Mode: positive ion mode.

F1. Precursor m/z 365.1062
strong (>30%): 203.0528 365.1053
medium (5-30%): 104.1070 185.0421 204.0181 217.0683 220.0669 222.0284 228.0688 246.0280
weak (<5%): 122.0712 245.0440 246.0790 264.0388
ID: Tentative composition C12H22NaO11+. Estimated probability 0.84. tR 0.3 min.
Annotated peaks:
  185.0421: C6H10NaO5+
  203.0528: C6H12NaO6+
  217.0683: C7H14NaO6+
  365.1053: C12H22NaO11+ (precursor)

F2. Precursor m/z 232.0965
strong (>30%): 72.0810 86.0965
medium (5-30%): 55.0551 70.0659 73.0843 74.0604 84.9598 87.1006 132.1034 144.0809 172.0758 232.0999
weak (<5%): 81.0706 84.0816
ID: The ion is C13H14NO3+. tR 1.4 min.

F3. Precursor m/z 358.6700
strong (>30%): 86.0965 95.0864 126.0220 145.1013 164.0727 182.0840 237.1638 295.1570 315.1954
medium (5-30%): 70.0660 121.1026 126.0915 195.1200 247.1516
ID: Fragments with one fitting formula: 145.1013 C11H13+, 95.0864 C7H11+, 86.0965 C5H12N+, 70.0660 C4H8N+. Possible markers: 86.0965 (leucine or isoleucine immonium), 70.0660 (proline immonium). tR 3.2 min.

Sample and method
Organism or sample type: Mus musculus
MS platform: Q-Exactive
Preparation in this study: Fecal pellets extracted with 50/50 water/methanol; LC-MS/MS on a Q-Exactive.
Setting: In chamber
Latitude and longitude as deposited: 32.84 N, 117.26 W
Dose: 8 weeks
Treatment: intermittent hypoxia (IHH)
Material: feces
Cage: 1
Medium: high-fat diet
Extract: 50/50 water/methanol
Time: collection 3
Genotype: LDLR knockout
Dataset: Mouse Fecal Metabolites
Accession: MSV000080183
